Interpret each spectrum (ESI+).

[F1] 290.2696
88.0766 <116> "C4H10NO+"
118.0861 <67> "C5H12NO2+"
184.0769 <68>
197.0092 <54>
215.0241 <59>
242.2488 <1000> "C15H32NO+ loss of CH4O2"
243.2552 <137>
290.2685 <327> "precursor"
Identity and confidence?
C16H36NO3+; most likely C16H35NO3 as [M+H]+. No structure assigned. Class: Organonitrogen compounds. Confidence 0.80. RT = 5.6 min.
Possible structures for C16H35NO3 [M+H]+ (probability): N,N-bis(2-hydroxyethyl)dodecan-1-amine oxide, CCCCCCCCCCCC[N+]([O-])(CCO)CCO 0.46; other 0.54

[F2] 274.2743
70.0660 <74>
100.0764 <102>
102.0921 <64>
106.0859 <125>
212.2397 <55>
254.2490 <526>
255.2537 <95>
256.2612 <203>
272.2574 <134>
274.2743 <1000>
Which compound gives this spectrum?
Ion formula C16H36NO2+; adduct and structure open. RT = 5.6 min

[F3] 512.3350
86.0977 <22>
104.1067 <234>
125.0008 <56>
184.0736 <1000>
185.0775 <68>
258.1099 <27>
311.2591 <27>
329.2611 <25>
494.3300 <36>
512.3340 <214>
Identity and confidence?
Small ions: 104.1067 C5H14NO+. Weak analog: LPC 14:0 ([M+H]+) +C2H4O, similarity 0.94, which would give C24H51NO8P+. RT = 5.6 min

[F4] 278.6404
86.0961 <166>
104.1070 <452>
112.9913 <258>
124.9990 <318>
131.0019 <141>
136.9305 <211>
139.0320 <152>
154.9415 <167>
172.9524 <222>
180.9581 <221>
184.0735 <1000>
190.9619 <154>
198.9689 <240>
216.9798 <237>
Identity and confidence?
Unknown. RT = 6.2 min

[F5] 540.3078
86.0965 <98> "C5H12N+"
104.1071 <545> "C5H14NO+"
105.1103 <46>
146.9821 <195> "C2H5NaO4P+"
184.0739 <715>
185.0753 <28>
258.1077 <39>
335.2585 <132>
471.1846 <54>
481.2339 <1000> "C23H39NaO7P+ loss of C3H9N"
482.2378 <276>
483.2387 <35>
524.3164 <29>
540.3079 <135> "precursor"
Best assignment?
C26H48NNaO7P+; most likely C26H48NO7P as [M+Na]+. No structure assigned. Class: Glycerophospholipids. Confidence 0.95. RT = 6.2 min

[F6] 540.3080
89.0597 <52>
104.1059 <435> "C5H14NO+"
146.9823 <90>
184.0747 <229>
437.2068 <63> "C21H35NaO6P+"
481.2329 <1000> "C23H39NaO7P+ loss of C3H9N"
482.2388 <218>
483.2419 <67>
540.3154 <130>
What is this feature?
C26H48NNaO7P+; most likely C26H48NO7P as [M+Na]+. No structure assigned. Class: Glycerophospholipids. Confidence 0.96. RT = 6.3 min

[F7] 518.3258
86.0957 <111> "C5H12N+"
104.1069 <439> "C5H14NO+"
125.0004 <66> "C2H6O4P+"
146.9827 <112> "C4H4O4P+"
184.0738 <1000>
311.2584 <127> "C19H35O3+"
362.2374 <103>
442.2047 <78>
457.2337 <715>
458.2366 <179>
460.2161 <224>
516.2443 <101>
516.3091 <125>
518.3245 <164> "precursor"
Best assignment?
C26H49NO7P+; most likely C26H48NO7P as [M+H]+. No structure assigned. Class: Glycerophospholipids. Confidence 0.82. RT = 6.3 min

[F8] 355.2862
81.0702 <700> "C6H9+"
93.0699 <276> "C7H9+"
95.0861 <935> "C7H11+"
107.0856 <356> "C8H11+"
109.1015 <670> "C8H13+"
119.0858 <282> "C9H11+"
121.1019 <322> "C9H13+"
123.1170 <371> "C9H15+"
133.1020 <407> "C10H13+"
147.1173 <340> "C11H15+"
161.1337 <433> "C12H17+"
163.1495 <329> "C12H19+"
245.2275 <566> "C18H29+"
263.2377 <1000> "C18H31O+ loss of C3H8O3"
Best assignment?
C21H39O4+; most likely C21H38O4 as [M+H]+. No structure assigned. Confidence 0.95. RT = 6.4 min

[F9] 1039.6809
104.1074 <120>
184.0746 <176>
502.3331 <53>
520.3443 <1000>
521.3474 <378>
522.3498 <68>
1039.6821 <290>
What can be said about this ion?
Best ion formula, uncertain: C52H101N2O14P2+. Some main peaks are unassigned, so the spectrum may be mixed. RT = 6.5 min

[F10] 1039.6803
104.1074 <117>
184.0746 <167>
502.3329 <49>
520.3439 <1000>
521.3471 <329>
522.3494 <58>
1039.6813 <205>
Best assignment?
Best ion formula, uncertain: C52H101N2O14P2+. A better scan would help confirm this. Some main peaks are unassigned, so the spectrum may be mixed. RT = 6.5 min

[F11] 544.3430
86.0969 <57> "C5H12N+"
104.1075 <332> "C5H14NO+"
105.1108 <22>
125.0005 <59> "C2H6O4P+"
146.9828 <60> "C4H4O4P+"
184.0747 <1000>
185.0779 <65>
258.1120 <31>
337.2765 <38>
483.2521 <344>
484.2554 <89>
526.3339 <44> "C28H49NO6P+ loss of H2O"
542.3270 <64>
544.3441 <240> "precursor"
What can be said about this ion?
Likely the lipid LPC 20:4 (C28H50NO7P, [M+H]+). Confidence 0.73. RT = 6.5 min

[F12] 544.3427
86.0966 <58> "C5H12N+"
104.1072 <344> "C5H14NO+"
105.1108 <20>
125.0001 <64> "C2H6O4P+"
146.9823 <49> "C4H4O4P+"
184.0743 <1000>
185.0773 <60>
258.1122 <30>
337.2757 <32>
483.2513 <252>
484.2541 <56>
526.3325 <37>
542.3249 <42>
544.3434 <185> "precursor"
Identity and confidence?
Likely the lipid LPC 20:4 (C28H50NO7P, [M+H]+). Confidence 0.73. RT = 6.6 min

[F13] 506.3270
72.0812 <249> "C4H10N+"
81.0710 <52> "C6H9+"
86.0985 <71>
95.0871 <54> "C7H11+"
104.1073 <189> "C5H14NO+"
124.9997 <72> "C2H6O4P+"
170.0569 <66> "C4H13NO4P+"
184.0747 <1000>
244.0961 <49>
325.2757 <67> "C20H37O3+"
337.2763 <777>
338.2793 <172>
363.2914 <107> "C23H39O3+"
364.2983 <42> "C19H43NO3P+"
What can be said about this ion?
C25H49NO7P+; most likely C25H48NO7P as [M+H]+. No structure assigned. Class: Glycerophospholipids. A better scan would help confirm this. Confidence 0.91. RT = 6.6 min.
Possible structures for C25H48NO7P [M+H]+ (probability): CCCCCC=CCC=CCCCCCCCC(=O)OCC(O)COP(=O)(O)OCCN(C)C (in silico) 0.17; CCCCCC=CCC=CCCCCCCCC(=O)OC(CO)COP(=O)(O)OCCN(C)C 0.06; other 0.77

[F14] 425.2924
81.0701 <744> "C6H9+"
95.0856 <885> "C7H11+"
97.0287 <1000> "C5H5O2+"
99.0440 <515> "C5H7O2+"
107.0864 <290> "C8H11+"
109.1013 <565> "C8H13+"
121.1015 <275> "C9H13+"
123.1171 <303> "C9H15+"
127.0398 <334> "C6H7O3+"
133.1020 <366> "C10H13+"
135.1162 <296> "C10H15+"
147.1177 <268> "C11H15+"
161.1328 <273> "C12H17+"
263.2384 <670> "C18H31O+"
What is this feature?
Ion formula C24H41O6+; adduct and structure open. A better scan would help confirm this. Confidence 0.97. RT = 6.7 min

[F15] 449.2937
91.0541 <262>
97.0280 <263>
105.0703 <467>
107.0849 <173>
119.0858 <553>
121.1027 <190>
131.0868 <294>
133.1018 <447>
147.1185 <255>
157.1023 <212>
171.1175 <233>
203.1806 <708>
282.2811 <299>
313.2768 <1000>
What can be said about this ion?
Small ions: 121.1027 C9H13+, 105.0703 C8H9+. Ranked ion formulas (unconfirmed): C27H37N4O2+, score 0.12. RT = 6.7 min

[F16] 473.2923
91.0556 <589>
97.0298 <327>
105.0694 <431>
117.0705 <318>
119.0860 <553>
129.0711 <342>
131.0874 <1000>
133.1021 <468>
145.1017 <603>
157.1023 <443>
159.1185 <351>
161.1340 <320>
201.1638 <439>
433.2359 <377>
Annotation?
Small ions: 119.0860 C9H11+. RT = 6.7 min

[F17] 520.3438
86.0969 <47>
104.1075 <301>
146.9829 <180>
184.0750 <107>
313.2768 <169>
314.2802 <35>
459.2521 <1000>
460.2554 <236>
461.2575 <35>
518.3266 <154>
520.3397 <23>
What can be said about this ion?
Best ion formula, uncertain: C26H51NO7P+. A better scan would help confirm this. RT = 6.7 min

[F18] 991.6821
104.1076 <119> "C5H14NO+"
184.0749 <171>
478.3338 <55>
496.3449 <1000>
497.3480 <353>
498.3503 <58>
991.6827 <289> "precursor"
What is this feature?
Tentatively the lipid LPC 16:0 (C24H50NO7P, [2M+H]+). This ion alone may not settle the call. Confidence 0.57. RT = 6.7 min

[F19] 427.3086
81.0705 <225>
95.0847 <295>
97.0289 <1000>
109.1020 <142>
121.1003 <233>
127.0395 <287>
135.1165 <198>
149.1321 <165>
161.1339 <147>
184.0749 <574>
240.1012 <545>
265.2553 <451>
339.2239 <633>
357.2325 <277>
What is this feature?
Precursor loses C6H10O5 to 265.2553. Small ions: 109.1020 C8H13+, 81.0705 C6H9+. RT = 6.8 min

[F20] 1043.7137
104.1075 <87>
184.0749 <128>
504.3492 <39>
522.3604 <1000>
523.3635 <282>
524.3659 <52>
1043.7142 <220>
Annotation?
Ion formula C52H105N2O14P2+; adduct and structure open. Some main peaks are unassigned, so the spectrum may be mixed. RT = 6.9 min

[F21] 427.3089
81.0336 <457> "C5H5O+"
81.0701 <515> "C6H9+"
95.0859 <817> "C7H11+"
109.0290 <582> "C6H5O2+"
109.1010 <733> "C8H13+"
121.1013 <885> "C9H13+"
127.0400 <492> "C6H7O3+"
135.1167 <981> "C10H15+"
149.1335 <630> "C11H17+"
247.2427 <717> "C18H31+"
265.2552 <899> "C18H33O+"
373.2785 <664>
391.2865 <1000> "C24H39O4+ loss of 2 H2O"
409.2981 <540> "C24H41O5+ loss of H2O"
What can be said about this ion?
Best ion formula, uncertain: C24H43O6+. Confidence 0.54. RT = 7.0 min

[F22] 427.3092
81.0705 <427> "C6H9+"
83.0859 <409> "C6H11+"
93.0704 <318> "C7H9+"
95.0859 <762> "C7H11+"
97.0289 <979> "C5H5O2+"
97.1018 <377> "C7H13+"
99.0445 <692> "C5H7O2+"
109.1017 <491> "C8H13+"
121.1021 <765> "C9H13+"
127.0399 <544> "C6H7O3+"
135.1176 <911> "C10H15+"
149.1335 <409> "C11H17+"
247.2440 <493> "C18H31+"
265.2546 <1000> "C18H33O+"
Identity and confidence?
Best ion formula, uncertain: C24H43O6+. Confidence 0.89. RT = 7.0 min

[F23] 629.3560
185.0429 <41>
203.0538 <255>
265.2539 <31> "C18H33O+"
323.1636 <49>
339.2234 <48>
446.2821 <29>
449.2919 <334> "C24H42NaO6+"
450.2934 <90>
455.2868 <32> "C21H43O10+"
464.2943 <29>
465.2573 <33>
467.3014 <595>
468.3059 <148>
629.3560 <1000> "precursor"
Best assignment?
C30H54NaO12+; most likely C30H54O12 as [M+Na]+. No structure assigned. Confidence 0.88. RT = 7.0 min.
Possible structures for C30H54O12 [M+Na]+ (probability): CCCCCCCCC=CCCCCCCCC(=O)OCC1OC(CO)(OC2OC(CO)C(O)C(O)C2O)C(O)C1O 0.08; CCCCCCCCC=CCCCCCCCC(=O)OC1C(O)C(CO)OC1(CO)OC1OC(CO)C(O)C(O)C1O 0.07; CCCCCCCCC=CCCCCCCCC(=O)OCC1OC(OC2OC(CO)C(O)C(O)C2O)C(O)C(O)C1O 0.06; CCCCCCCCC=CCCCCCCCC(=O)OCC1(OC2OC(CO)C(O)C(O)C2O)OC(CO)C(O)C1O 0.03; other 0.76

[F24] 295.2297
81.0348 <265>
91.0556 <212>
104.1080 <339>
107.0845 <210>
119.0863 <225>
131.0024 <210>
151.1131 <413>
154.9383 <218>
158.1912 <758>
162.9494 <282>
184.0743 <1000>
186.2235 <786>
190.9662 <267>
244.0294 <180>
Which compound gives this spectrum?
Small ions: 158.1912 C10H24N+, 104.1080 C5H14NO+. RT = 7.0 min

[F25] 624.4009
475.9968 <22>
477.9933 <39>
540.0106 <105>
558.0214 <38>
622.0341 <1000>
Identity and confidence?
Best ion formula, uncertain: C30H58NO12+. This ion alone may not settle the call. Some main peaks are unassigned, so the spectrum may be mixed. RT = 7.1 min

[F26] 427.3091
81.0705 <137> "C6H9+"
83.0859 <160> "C6H11+"
95.0858 <241> "C7H11+"
97.0287 <381> "C5H5O2+"
97.1015 <142> "C7H13+"
107.0861 <102> "C8H11+"
109.1019 <198> "C8H13+"
111.1173 <119> "C8H15+"
121.1017 <310> "C9H13+"
135.1175 <362> "C10H15+"
149.1336 <162> "C11H17+"
247.2444 <265> "C18H31+"
265.2551 <1000> "C18H33O+"
266.2581 <198>
Annotation?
Best ion formula, uncertain: C24H43O6+. Confidence 0.89. RT = 7.1 min

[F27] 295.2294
79.0557 <293> "C6H7+"
81.0343 <1000> "C5H5O+"
81.0711 <349> "C6H9+"
93.0702 <266> "C7H9+"
95.0493 <529> "C6H7O+"
105.0714 <364> "C8H9+"
107.0868 <376> "C8H11+"
119.0861 <252> "C9H11+"
133.1025 <464> "C10H13+"
147.1191 <250>
151.1128 <863> "C10H15O+"
161.1347 <286>
165.1269 <208> "C11H17O+"
277.2184 <472> "C18H29O2+ loss of H2O"
What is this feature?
Tentatively the lipid FA 18:3;O (C18H30O3, [M+H]+). Confidence 0.70. RT = 7.1 min

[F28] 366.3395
81.0704 <55> "C6H9+"
95.0861 <80> "C7H11+"
105.0707 <25>
107.0871 <29>
109.1004 <72> "C8H13+"
123.1188 <37>
133.0978 <24>
135.1201 <22>
137.1337 <34>
203.0535 <41>
307.2655 <1000> "C20H35O2+ loss of C3H9N"
308.2708 <160>
366.3401 <129> "precursor"
Which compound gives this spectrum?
C23H44NO2+; most likely C23H44NO2 as [M]+. No structure assigned. Confidence 0.90. RT = 7.1 min

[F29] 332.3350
91.0547 <863> "C7H7+"
92.0581 <53>
119.0864 <49> "C9H11+"
240.2705 <1000> "C16H34N+ loss of C7H8"
241.2742 <188>
332.3343 <921> "precursor"
Annotation?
[M]+ of C23H42N; a weak lead is Benzyl-dimethyl-tetradecylammonium, CCCCCCCCCCCCCC[N+](C)(C)Cc1ccccc1 or something close to it. Confidence 0.64. RT = 7.2 min.
Possible structures (probability): Benzyl-dimethyl-tetradecylammonium, CCCCCCCCCCCCCC[N+](C)(C)Cc1ccccc1 as [M]+ 0.36; N-benzylhexadecan-1-amine, CCCCCCCCCCCCCCCCNCc1ccccc1 as [M+H]+ 0.03; other 0.61

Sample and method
Source given for the study: food metagenome
Instrument: maXis
Preparation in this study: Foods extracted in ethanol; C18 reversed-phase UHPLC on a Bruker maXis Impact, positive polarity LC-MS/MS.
Dose: 10x dilution
Material: food
Method: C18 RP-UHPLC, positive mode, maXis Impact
Extract: ethanol
Project: FOOD Project - Plate 1
Tags: Global FoodOmics, plate_1, simple and complex
Repository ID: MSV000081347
